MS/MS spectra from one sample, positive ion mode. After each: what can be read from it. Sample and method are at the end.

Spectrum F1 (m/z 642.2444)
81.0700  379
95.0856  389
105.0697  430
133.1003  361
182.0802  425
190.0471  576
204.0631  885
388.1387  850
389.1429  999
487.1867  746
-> Fragments with one fitting formula: 105.0697 C8H9+, 95.0856 C7H11+, 81.0700 C6H9+. Formula: undetermined. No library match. It comes off at 11.5 min.

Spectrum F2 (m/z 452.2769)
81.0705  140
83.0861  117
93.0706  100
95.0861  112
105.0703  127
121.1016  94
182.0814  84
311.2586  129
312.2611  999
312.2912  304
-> The ion is C21H43NO7P+. A better scan would help confirm this. It comes off at 11.6 min.

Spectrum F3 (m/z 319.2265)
81.0705  216 (C6H9+)
93.0704  188 (C7H9+)
95.0861  241 (C7H11+)
105.0702  230 (C8H9+)
107.0860  183 (C8H11+)
109.0652  287 (C7H9O+)
109.1016  188 (C8H13+)
123.0808  162 (C8H11O+ (C12H20O2 lost))
207.0652  999
249.0758  461
-> C20H31O3+; most likely C20H30O3 as [M+H]+. No structure assigned. Confidence 0.85. It comes off at 11.6 min.
Chance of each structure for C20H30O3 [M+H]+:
Steviol, C=C1CC23CCC4C(C)(C(=O)O)CCCC4(C)C2CCC1(O)C3 0.17
something else 0.83

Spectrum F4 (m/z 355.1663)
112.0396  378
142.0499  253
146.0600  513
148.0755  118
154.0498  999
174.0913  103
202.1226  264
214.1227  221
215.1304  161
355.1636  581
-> Candidate ion formulas, none certain: C20H23N2O4+ (81% of fragment height); C15H28N2NaO4S+ (81% of fragment height). If right, neutral C20H22N2O4, [M+H]+. Under C20H23N2O4+: fragments: 214.1227 C14H16NO+, 202.1226 C13H16NO+, 174.0913 C11H12NO+, 154.0498 C7H8NO3+, 148.0755 C9H10NO+, 146.0600 C9H8NO+, 142.0499 C6H8NO3+, 112.0396 C5H6NO2+. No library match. It comes off at 11.7 min.

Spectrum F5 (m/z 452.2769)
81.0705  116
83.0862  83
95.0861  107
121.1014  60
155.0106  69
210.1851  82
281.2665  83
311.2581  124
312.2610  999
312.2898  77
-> Ion formula probably C21H43NO7P+. It comes off at 11.7 min.

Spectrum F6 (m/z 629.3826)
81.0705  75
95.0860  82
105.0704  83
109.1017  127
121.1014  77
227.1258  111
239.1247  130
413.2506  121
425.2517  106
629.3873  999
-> Fragments with one fitting formula: 121.1014 C9H13+, 109.1017 C8H13+, 105.0704 C8H9+, 95.0860 C7H11+, 81.0705 C6H9+. Formula: undetermined. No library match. It comes off at 11.8 min.

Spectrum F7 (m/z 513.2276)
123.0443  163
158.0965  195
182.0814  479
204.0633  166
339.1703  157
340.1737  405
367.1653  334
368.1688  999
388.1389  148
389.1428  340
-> Fragments with one fitting formula: 158.0965 C11H12N+, 123.0443 C7H7O2+. Formula: undetermined. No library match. It comes off at 11.9 min.

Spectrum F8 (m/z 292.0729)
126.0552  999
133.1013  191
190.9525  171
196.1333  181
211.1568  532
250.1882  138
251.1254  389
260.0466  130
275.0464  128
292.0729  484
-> Losses from the precursor: NH3 to 275.0464, CH4O to 260.0466. Fragments with one fitting formula: 133.1013 C10H13+, 126.0552 C6H8NO2+. Formula: undetermined. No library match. It comes off at 11.9 min.

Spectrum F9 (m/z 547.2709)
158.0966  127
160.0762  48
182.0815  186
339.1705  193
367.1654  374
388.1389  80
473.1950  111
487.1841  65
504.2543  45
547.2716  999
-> Fragments with one fitting formula: 158.0966 C11H12N+. Formula: undetermined. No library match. It comes off at 12.0 min.

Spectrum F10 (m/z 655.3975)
109.0264  71 (C4H6NaO2+)
134.0704  167
177.0887  629 (C9H14NaO2+)
248.1381  101
273.1461  740 (C15H22NaO3+)
274.1537  80
356.1956  210
382.2118  123 (C22H31NaO4+•)
389.1473  999
655.3979  659 (precursor)
-> C40H56NaO6+; most likely C40H56O6 as [M+Na]+. No structure assigned. Likely class: Prenol lipids. Confidence 0.92. It comes off at 12.0 min.

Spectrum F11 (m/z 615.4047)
81.0704  186 (C6H9+)
93.0704  206 (C7H9+)
105.0703  190 (C8H9+)
107.0860  171 (C8H11+)
109.1016  461 (C8H13+)
119.0859  222 (C9H11+)
121.1016  187 (C9H13+)
145.1011  161 (C11H13+)
155.1066  249 (C9H15O2+)
237.0022  999
-> C40H55O5+; most likely C40H54O5 as [M+H]+. No structure assigned. A better scan would help confirm this. Confidence 0.75. It comes off at 12.1 min.

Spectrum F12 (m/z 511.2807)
109.1016  567 (C8H13+)
113.0601  999 (C6H9O2+)
144.0293  529 (C5H6NO4+)
182.0813  452 (C9H12NO3+)
366.1576  587 (C21H22N2O4+•)
367.1656  535 (C21H23N2O4+ (C8H16O2 lost))
420.2154  414
475.2589  745
493.2688  717
511.2848  698 (precursor)
-> C29H39N2O6+; most likely C29H38N2O6 as [M+H]+. No structure assigned. Confidence 0.81. It comes off at 12.1 min.
Chance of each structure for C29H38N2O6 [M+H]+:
Maltophilin, CCC1CC2CC3C4CC=CC(=O)NCCC(O)C5NC(=O)C(=C(O)C=CC4CC(=O)C3C2C1C)C5=O 0.30
10-epi-FI-2, CCC1CC2CC3C4CC=CC(=O)NCCCC5NC(=O)C(=C(O)C=CC4CC(=O)C3C2(O)C1C)C5=O 0.12
something else 0.58

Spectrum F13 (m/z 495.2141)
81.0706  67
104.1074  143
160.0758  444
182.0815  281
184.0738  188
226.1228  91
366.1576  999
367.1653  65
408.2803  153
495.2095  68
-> Fragments with one fitting formula: 160.0758 C10H10NO+, 104.1074 C5H14NO+, 81.0706 C6H9+. Formula: undetermined. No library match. It comes off at 12.2 min.

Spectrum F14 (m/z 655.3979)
81.0711  195 (C6H9+)
95.0866  194 (C7H11+)
105.0710  224 (C8H9+)
109.1024  209 (C8H13+)
177.0888  999 (C9H14NaO2+)
273.1491  212 (C17H21O3+)
274.1511  334
339.1964  243 (C22H27O3+)
340.2027  185 (C20H29NaO3+•)
389.1480  378
-> C40H56NaO6+; most likely C40H56O6 as [M+Na]+. No structure assigned. A better scan would help confirm this. Confidence 0.86. It comes off at 12.2 min.

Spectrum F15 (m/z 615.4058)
93.0705  393 (C7H9+)
95.0859  492 (C7H11+)
97.0652  366 (C6H9O+)
105.0702  325 (C8H9+)
107.0860  345 (C8H11+)
109.1017  697 (C8H13+)
113.0965  637 (C7H13O+)
119.0858  319 (C9H11+)
121.1016  411 (C9H13+)
155.1066  999 (C9H15O2+)
-> C40H55O5+; most likely C40H54O5 as [M+H]+. No structure assigned. Confidence 0.79. It comes off at 12.2 min.

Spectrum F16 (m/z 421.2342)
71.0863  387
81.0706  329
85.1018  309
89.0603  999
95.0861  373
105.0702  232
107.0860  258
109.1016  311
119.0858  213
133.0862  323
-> Fragments with one fitting formula: 133.0862 C6H13O3+, 119.0858 C9H11+, 109.1016 C8H13+, 107.0860 C8H11+, 105.0702 C8H9+, 95.0861 C7H11+, 89.0603 C4H9O2+, 85.1018 C6H13+, 81.0706 C6H9+. Often a marker: 133.0862 (polyethylene glycol unit), 89.0603 (polyethylene glycol unit); isomers are possible. Formula: undetermined. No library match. It comes off at 12.3 min.

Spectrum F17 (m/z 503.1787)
104.1074  63 (C5H14NO+)
182.0574  86 (C10H9NNaO+)
182.0812  109 (C9H12NO3+)
204.0634  64 (C9H11NNaO3+)
214.0473  45 (C10H9NNaO3+)
229.0710  108 (C10H13O6+)
362.1381  41 (C20H21NNaO4+ (C6H7NO3 lost))
388.1394  999 (C20H22NO7+ (C6H6NNa lost))
444.2581  55
503.1789  590 (precursor)
-> Ion formula probably C26H28N2NaO7+. This ion alone may not settle the call. Confidence 0.64. It comes off at 12.5 min.

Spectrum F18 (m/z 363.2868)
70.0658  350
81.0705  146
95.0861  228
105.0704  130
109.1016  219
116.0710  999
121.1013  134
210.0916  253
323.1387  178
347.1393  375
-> Fragments with one fitting formula: 121.1013 C9H13+, 116.0710 C5H10NO2+, 109.1016 C8H13+, 105.0704 C8H9+, 95.0861 C7H11+, 81.0705 C6H9+. Formula: undetermined. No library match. It comes off at 12.5 min.

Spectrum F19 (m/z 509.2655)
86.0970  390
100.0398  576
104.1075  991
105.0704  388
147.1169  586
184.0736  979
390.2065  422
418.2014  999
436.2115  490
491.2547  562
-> Fragments with one fitting formula: 147.1169 C11H15+, 105.0704 C8H9+, 104.1075 C5H14NO+, 100.0398 C4H6NO2+, 86.0970 C5H12N+. Often a marker: 104.1075 (choline); isomers are possible. Candidate ion formulas, none certain: C29H37N2O6+ (91% of fragment height). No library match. It comes off at 12.5 min.

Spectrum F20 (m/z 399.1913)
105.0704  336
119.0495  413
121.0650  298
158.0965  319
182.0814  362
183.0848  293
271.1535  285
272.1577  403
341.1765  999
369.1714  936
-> Candidate ion formulas, none certain: C22H27N2O5+ (65% of fragment height). If right, neutral C22H26N2O5, [M+H]+. Under C22H27N2O5+: peaks explained: 341.1765 C21H25O4+, 182.0814 C9H12NO3+, 158.0965 C11H12N+, 121.0650 C8H9O+, 119.0495 C8H7O+, 105.0704 C8H9+. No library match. It comes off at 12.6 min.

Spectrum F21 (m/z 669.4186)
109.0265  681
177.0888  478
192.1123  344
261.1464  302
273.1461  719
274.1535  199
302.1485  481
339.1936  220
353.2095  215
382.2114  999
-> Formula: undetermined. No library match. It comes off at 12.6 min.

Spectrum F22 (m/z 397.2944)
71.0862  461 (C5H11+)
89.0602  830
93.0704  296 (C7H9+)
121.0651  999 (C8H9O+)
122.0684  539
133.0860  349
165.0910  471 (C10H13O2+)
166.0944  324
271.1541  344 (C14H23O5+ (C9H18 lost))
272.1574  568
-> [M+H]+ of C23H40O5; a weak lead is nonoxynol 4, CCCCCCCCCc1ccc(OCCOCCOCCOCCO)cc1 or something close to it. Confidence 0.50. It comes off at 12.8 min.
Chance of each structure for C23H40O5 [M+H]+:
nonoxynol 4, CCCCCCCCCc1ccc(OCCOCCOCCOCCO)cc1 0.28
CCCCCCC(C)(C)c1ccc(OCCOCCOCCOCCO)cc1 0.09
something else 0.63

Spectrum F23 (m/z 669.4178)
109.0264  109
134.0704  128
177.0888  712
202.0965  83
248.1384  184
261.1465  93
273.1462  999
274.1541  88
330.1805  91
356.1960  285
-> Formula: undetermined. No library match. It comes off at 12.9 min.

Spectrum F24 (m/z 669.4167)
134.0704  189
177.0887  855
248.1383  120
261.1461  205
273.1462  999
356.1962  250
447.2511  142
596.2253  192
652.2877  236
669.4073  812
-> Formula: undetermined. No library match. It comes off at 12.9 min.

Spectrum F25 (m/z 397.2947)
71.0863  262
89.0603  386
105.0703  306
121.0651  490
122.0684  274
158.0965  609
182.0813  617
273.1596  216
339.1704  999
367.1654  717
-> Ion formula probably C23H41O5+. A better scan would help confirm this. Some main peaks are unassigned, so the spectrum may be mixed. It comes off at 12.9 min.

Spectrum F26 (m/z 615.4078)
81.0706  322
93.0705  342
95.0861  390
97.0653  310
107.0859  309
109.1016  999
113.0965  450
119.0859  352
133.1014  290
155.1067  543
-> Fragments with one fitting formula: 155.1067 C9H15O2+, 133.1014 C10H13+, 119.0859 C9H11+, 113.0965 C7H13O+, 109.1016 C8H13+, 107.0859 C8H11+, 97.0653 C6H9O+, 95.0861 C7H11+, 93.0705 C7H9+, 81.0706 C6H9+. Candidate ion formulas, none certain: C31H60NaO10+ (96% of fragment height); C37H59O5S+ (96% of fragment height). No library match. It comes off at 13.0 min.

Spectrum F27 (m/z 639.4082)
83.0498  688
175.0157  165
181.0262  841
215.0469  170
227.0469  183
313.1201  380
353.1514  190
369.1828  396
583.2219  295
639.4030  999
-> Fragments with one fitting formula: 83.0498 C5H7O+. Formula: undetermined. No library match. It comes off at 13.0 min.

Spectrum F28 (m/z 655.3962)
109.0264  18 (C4H6NaO2+)
109.1016  18 (C8H13+)
177.0888  54 (C9H14NaO2+)
311.1633  16 (C18H24NaO3+)
447.2504  17
501.2939  15
539.3123  53
563.3354  49 (C33H48NaO6+ (C7H8 lost))
597.3554  107 (C37H50NaO5+ (C3H6O lost))
655.3984  999 (precursor)
-> Ion formula probably C40H56NaO6+. Confidence 0.83. It comes off at 13.0 min.

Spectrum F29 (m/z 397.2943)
71.0863  431 (C5H11+)
89.0603  814
102.0555  444
121.0651  999 (C8H9O+)
122.0685  565
144.0656  493
162.0762  974
165.0912  442 (C10H13O2+)
272.1574  414
310.2740  750
-> C23H41O5+; most likely C23H40O5 as [M+H]+. No structure assigned. Confidence 0.89. It comes off at 13.1 min.
Chance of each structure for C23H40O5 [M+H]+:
nonoxynol 4, CCCCCCCCCc1ccc(OCCOCCOCCOCCO)cc1 0.28
CCCCCCC(C)(C)c1ccc(OCCOCCOCCOCCO)cc1 0.09
something else 0.63

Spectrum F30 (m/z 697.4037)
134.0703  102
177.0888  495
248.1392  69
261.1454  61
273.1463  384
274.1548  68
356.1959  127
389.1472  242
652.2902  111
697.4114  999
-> Candidate ion formulas, none certain: C37H58N2NaO9+ (87% of fragment height). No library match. It comes off at 13.1 min.

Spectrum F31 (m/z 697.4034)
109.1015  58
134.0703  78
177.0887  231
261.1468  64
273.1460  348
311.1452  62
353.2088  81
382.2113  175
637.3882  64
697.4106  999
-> Fragments with one fitting formula: 109.1015 C8H13+. Candidate ion formulas, none certain: C37H58N2NaO9+ (97% of fragment height). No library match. It comes off at 13.2 min.

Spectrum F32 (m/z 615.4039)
93.0704  85 (C7H9+)
95.0861  187 (C7H11+)
97.0653  319 (C6H9O+)
105.0702  86 (C8H9+)
107.0860  91 (C8H11+)
109.1016  244 (C8H13+)
113.0965  578 (C7H13O+)
119.0857  80 (C9H11+)
121.1015  91 (C9H13+)
155.1067  999 (C9H15O2+)
-> Ion formula probably C40H55O5+. Confidence 0.77. It comes off at 13.2 min.

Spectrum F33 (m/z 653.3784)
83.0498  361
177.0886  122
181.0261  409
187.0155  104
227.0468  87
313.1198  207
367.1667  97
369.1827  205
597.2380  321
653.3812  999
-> Fragments with one fitting formula: 83.0498 C5H7O+. Formula: undetermined. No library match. It comes off at 13.3 min.

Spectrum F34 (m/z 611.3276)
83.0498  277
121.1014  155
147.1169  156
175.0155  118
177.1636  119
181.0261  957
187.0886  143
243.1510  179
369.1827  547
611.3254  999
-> Fragments with one fitting formula: 147.1169 C11H15+, 121.1014 C9H13+, 83.0498 C5H7O+. Formula: undetermined. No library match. It comes off at 13.3 min.

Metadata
Source given for the study: Streptomyces
Instrument: Q Exactive
Extract: methanol
Dataset: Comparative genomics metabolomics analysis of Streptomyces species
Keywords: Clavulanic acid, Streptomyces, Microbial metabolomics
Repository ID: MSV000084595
